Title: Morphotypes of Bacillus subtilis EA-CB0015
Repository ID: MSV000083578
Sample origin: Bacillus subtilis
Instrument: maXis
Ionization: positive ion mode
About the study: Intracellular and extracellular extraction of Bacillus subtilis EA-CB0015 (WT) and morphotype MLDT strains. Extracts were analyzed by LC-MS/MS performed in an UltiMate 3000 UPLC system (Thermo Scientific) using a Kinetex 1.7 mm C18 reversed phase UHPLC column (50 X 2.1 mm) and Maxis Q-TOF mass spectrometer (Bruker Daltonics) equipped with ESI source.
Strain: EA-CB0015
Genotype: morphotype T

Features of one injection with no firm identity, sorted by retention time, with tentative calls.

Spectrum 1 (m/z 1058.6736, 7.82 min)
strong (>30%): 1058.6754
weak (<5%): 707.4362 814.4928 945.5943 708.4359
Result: Ion formula probably C53H93N7NaO13+.
Possible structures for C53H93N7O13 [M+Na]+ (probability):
Surfactin C, CC(C)CCCCCCCCCC1CC(O)=NC(CCC(=O)O)C(O)=NC(CC(C)C)C(O)=NC(CC(C)C)C(O)=NC(C(C)C)C(O)=NC(CC(=O)O)C(O)=NC(CC(C)C)C(O)=NC(CC(C)C)C(=O)O1: 0.17
none of these: 0.83

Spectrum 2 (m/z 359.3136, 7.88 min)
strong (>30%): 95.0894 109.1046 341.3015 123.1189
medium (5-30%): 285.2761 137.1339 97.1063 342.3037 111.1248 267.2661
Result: The ion is C21H43O4+. This scan alone may not settle the call. Some main peaks are unassigned, so the spectrum may be mixed.

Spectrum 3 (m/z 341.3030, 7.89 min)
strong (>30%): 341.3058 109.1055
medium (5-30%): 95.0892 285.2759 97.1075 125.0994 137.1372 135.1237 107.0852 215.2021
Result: The ion is C21H41O3+. This scan alone may not settle the call.

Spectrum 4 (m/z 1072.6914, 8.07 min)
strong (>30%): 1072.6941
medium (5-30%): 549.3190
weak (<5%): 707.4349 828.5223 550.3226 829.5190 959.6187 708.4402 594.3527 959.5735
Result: Ion formula probably C54H95N7NaO13+.

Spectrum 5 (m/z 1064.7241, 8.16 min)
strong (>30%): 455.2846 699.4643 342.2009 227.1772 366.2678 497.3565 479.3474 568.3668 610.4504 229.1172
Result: Ion formula probably C55H98N7O13+.
Possible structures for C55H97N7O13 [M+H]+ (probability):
CCC(C)C1NC(=O)C(CC(C)C)NC(=O)C(CC(=O)O)NC(=O)C(CC(C)C)NC(=O)C(CC(C)C)NC(=O)C(CC(C)C)NC(=O)C(CCC(=O)O)NC(=O)CC(CCCCCCCCCCC(C)C)OC1=O: 0.20
none of these: 0.80
Peaks:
227.1772 C12H23N2O2+

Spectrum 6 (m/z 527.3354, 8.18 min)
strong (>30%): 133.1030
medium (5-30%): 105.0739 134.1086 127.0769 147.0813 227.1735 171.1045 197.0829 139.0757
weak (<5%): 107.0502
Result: Ion C32H47O6+, likely [M+H]+ of C32H46O6; structure open. This scan alone may not settle the call.
Peaks:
107.0502 C7H7O+
127.0769 C7H11O2+
133.1030 C10H13+
139.0757 C8H11O2+
147.0813 C10H11O+
197.0829 C10H13O4+

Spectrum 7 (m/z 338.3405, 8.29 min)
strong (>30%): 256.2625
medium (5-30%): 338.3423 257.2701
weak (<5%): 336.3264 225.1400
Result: [M+H]+ of C22H43NO; a weak lead is N-cyclohexylhexadecanamide, CCCCCCCCCCCCCCCC(=O)NC1CCCCC1 or something close to it.
Possible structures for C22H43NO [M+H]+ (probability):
N-cyclohexylhexadecanamide, CCCCCCCCCCCCCCCC(=O)NC1CCCCC1: 0.58
none of these: 0.42
Peaks:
256.2625 C16H34NO+
338.3423 precursor

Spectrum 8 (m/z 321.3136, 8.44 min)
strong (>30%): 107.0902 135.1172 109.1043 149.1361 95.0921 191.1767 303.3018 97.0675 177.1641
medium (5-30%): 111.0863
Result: Ion formula probably C22H41O+. Some main peaks are unassigned, so the spectrum may be mixed.

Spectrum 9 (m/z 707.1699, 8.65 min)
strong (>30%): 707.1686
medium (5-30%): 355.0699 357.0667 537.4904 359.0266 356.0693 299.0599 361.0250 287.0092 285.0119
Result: Reads as siloxane background ion. This scan alone may not settle the call.

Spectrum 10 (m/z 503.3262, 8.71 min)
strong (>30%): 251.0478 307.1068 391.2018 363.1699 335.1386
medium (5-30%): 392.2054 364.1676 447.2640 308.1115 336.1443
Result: Tentatively bis(2,4-ditert-butylphenyl) ethyl phosphate, CCOP(=O)(Oc1ccc(C(C)(C)C)cc1C(C)(C)C)Oc1ccc(C(C)(C)C)cc1C(C)(C)C (C30H47O4P, [M+H]+).
Possible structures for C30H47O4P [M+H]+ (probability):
bis(2,4-ditert-butylphenyl) ethyl phosphate, CCOP(=O)(Oc1ccc(C(C)(C)C)cc1C(C)(C)C)Oc1ccc(C(C)(C)C)cc1C(C)(C)C: 0.60
none of these: 0.40
Peaks:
335.1386 C18H24O4P+
363.1699 C20H28O4P+
391.2018 C22H32O4P+
447.2640 C26H40O4P+

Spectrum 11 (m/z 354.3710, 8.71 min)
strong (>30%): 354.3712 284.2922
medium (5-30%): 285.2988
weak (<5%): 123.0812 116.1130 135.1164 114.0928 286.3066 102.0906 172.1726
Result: The ion is C23H48NO+. This scan alone may not settle the call.

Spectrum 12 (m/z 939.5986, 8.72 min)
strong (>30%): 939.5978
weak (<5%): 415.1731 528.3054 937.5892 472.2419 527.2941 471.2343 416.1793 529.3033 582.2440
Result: Ion formula probably C56H84NaO10+.
Possible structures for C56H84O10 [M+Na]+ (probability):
CC(C)(C)c1cc(CCC(=O)OCC(CO)(COC(=O)CCc2cc(C(C)(C)C)c(O)c(C(C)(C)C)c2)COC(=O)CCc2cc(C(C)(C)C)c(O)c(C(C)(C)C)c2)cc(C(C)(C)C)c1O: 0.38
none of these: 0.62

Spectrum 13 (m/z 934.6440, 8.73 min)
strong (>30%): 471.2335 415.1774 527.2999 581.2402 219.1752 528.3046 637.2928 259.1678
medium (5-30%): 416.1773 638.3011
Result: Ion formula probably C56H88NO10+. This scan alone may not settle the call.
Peaks:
219.1752 C15H23O+
259.1678 C17H23O2+
415.1774 C23H27O7+
471.2335 C34H31O2+
527.2999 C31H43O7+
581.2402 C32H37O10+
638.3011 C35H44NO10+

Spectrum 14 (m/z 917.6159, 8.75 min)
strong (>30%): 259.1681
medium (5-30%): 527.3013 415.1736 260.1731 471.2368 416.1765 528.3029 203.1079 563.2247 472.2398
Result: Likely CC(C)(C)c1cc(CCC(=O)OCC(CO)(COC(=O)CCc2cc(C(C)(C)C)c(O)c(C(C)(C)C)c2)COC(=O)CCc2cc(C(C)(C)C)c(O)c(C(C)(C)C)c2)cc(C(C)(C)C)c1O (C56H84O10, [M+H]+).
Possible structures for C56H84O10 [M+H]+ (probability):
CC(C)(C)c1cc(CCC(=O)OCC(CO)(COC(=O)CCc2cc(C(C)(C)C)c(O)c(C(C)(C)C)c2)COC(=O)CCc2cc(C(C)(C)C)c(O)c(C(C)(C)C)c2)cc(C(C)(C)C)c1O: 0.72
none of these: 0.28
Peaks:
203.1079 C13H15O2+
259.1681 C17H23O2+
527.3013 C31H43O7+
563.2247 C32H35O9+

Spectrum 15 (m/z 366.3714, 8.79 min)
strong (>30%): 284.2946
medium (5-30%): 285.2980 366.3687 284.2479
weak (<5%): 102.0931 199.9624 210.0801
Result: Ion C24H48NO+, likely [M+H]+ of C24H47NO; structure open. This scan alone may not settle the call.
Possible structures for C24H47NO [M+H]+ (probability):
N-cyclohexyloctadecanamide, CCCCCCCCCCCCCCCCCC(=O)NC1CCCCC1: 0.23
none of these: 0.77
Peaks:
102.0931 C5H12NO+
284.2946 C18H38NO+

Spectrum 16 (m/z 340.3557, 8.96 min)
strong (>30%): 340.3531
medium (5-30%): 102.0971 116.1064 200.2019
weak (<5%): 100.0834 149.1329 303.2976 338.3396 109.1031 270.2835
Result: Formula: undetermined. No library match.

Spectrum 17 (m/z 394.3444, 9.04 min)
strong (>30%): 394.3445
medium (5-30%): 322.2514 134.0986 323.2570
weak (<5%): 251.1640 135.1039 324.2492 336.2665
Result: Tentatively DODPA, CC(C)(C)CC(C)(C)c1ccc(Nc2ccc(C(C)(C)CC(C)(C)C)cc2)cc1 (C28H43N, [M+H]+). This scan alone may not settle the call.
Possible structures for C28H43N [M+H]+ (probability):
DODPA, CC(C)(C)CC(C)(C)c1ccc(Nc2ccc(C(C)(C)CC(C)(C)C)cc2)cc1: 0.64
none of these: 0.36
Peaks:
322.2514 C23H32N+
394.3445 precursor

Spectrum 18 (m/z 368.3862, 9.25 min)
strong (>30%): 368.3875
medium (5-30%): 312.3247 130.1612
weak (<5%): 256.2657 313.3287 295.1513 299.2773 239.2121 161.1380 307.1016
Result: Ion formula probably C24H50NO+. This scan alone may not settle the call.
Peaks:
256.2657 C16H34NO+
312.3247 C20H42NO+
368.3875 precursor

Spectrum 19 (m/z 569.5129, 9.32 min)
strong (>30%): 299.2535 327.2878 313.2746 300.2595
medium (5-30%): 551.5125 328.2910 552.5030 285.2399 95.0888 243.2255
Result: The ion is C35H69O5+. This scan alone may not settle the call. Some main peaks are unassigned, so the spectrum may be mixed.

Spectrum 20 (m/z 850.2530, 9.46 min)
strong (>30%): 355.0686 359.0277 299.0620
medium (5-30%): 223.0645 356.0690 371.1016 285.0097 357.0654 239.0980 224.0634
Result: Reads as siloxane background ion.

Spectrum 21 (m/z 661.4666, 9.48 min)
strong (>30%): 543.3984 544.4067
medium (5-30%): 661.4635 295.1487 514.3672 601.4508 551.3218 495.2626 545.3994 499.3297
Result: Ion formula probably C37H66NaO8+. The call may need more than this one scan.

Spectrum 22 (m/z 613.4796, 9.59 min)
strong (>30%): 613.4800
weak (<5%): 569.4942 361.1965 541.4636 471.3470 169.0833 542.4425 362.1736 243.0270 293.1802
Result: Mass differences fit CO2 to 569.4942. Formula: undetermined. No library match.

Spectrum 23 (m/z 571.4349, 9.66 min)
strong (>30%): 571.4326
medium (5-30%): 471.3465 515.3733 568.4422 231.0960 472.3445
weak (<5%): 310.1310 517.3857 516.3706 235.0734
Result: Ion formula probably C34H60NaO5+. This scan alone may not settle the call.

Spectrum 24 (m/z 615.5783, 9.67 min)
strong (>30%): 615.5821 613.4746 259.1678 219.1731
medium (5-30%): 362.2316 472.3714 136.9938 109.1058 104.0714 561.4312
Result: The ion is C38H76N2NaO2+. This ion alone may not settle the call.

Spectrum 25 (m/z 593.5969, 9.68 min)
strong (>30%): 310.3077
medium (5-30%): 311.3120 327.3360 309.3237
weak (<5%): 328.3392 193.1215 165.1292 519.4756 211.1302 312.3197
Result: The ion is C38H77N2O2+. This scan alone may not settle the call.

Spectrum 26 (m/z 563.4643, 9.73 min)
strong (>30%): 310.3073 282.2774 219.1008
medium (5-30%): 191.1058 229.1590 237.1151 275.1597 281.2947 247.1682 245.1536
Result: The ion is C35H63O5+. This scan alone may not settle the call.

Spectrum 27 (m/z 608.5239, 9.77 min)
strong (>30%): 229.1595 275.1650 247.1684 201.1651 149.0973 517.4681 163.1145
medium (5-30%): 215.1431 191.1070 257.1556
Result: Ion formula probably C37H70NO5+. This scan alone may not settle the call.
Peaks:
149.0973 C10H13O+
191.1070 C12H15O2+
201.1651 C15H21+
215.1431 C15H19O+
229.1595 C16H21O+
247.1684 C16H23O2+
257.1556 C17H21O2+
275.1650 C17H23O3+

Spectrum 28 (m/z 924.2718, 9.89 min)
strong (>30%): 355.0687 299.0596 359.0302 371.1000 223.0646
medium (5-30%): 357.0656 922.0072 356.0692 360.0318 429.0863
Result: Reads as siloxane background ion. This scan alone may not settle the call.

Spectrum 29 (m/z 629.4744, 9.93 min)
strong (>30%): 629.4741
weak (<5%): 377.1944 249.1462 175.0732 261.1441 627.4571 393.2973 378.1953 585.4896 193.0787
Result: Ion formula probably C37H66NaO6+.
Peaks:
175.0732 C9H12NaO2+
249.1462 C13H22NaO3+
377.1944 C19H30NaO6+
393.2973 C22H42NaO4+
585.4896 C36H66NaO4+
629.4741 precursor

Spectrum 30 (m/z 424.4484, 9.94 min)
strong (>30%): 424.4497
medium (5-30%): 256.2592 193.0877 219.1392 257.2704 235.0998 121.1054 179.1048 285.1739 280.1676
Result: Ion formula probably C28H58NO+. This scan alone may not settle the call.

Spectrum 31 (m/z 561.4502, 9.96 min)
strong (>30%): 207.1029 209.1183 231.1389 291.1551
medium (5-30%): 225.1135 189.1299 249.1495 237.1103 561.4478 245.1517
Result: Ion C35H61O5+, likely [M+H]+ of C35H60O5; structure open.
Peaks:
207.1029 C12H15O3+
209.1183 C12H17O3+
225.1135 C12H17O4+
231.1389 C15H19O2+
249.1495 C15H21O3+
561.4478 precursor

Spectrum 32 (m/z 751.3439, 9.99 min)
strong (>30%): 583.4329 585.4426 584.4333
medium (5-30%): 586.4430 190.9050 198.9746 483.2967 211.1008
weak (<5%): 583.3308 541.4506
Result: Formula: undetermined. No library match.

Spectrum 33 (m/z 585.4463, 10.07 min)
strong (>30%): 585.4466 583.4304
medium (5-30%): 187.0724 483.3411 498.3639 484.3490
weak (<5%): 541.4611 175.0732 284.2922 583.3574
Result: Ion formula probably C35H62NaO5+. This ion alone may not settle the call.

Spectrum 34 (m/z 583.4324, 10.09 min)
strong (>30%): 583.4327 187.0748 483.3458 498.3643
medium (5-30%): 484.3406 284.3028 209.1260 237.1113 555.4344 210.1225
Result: Ion C35H60NaO5+, likely [M+Na]+ of C35H60O5; structure open. This ion alone may not settle the call.
Peaks:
483.3458 C29H48NaO4+
583.4327 precursor
